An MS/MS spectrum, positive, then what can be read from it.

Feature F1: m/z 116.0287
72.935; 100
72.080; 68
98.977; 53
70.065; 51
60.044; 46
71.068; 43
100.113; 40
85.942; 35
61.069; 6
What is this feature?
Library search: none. No confident formula. Retention 560 s.

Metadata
Organism or sample type: Homo sapiens
Acquired on: 6540 Q-TOF LC/MS
Treatment: anti-CD3/CD28 antibodies
Material: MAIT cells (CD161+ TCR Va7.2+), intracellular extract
Time: 16 h
Project: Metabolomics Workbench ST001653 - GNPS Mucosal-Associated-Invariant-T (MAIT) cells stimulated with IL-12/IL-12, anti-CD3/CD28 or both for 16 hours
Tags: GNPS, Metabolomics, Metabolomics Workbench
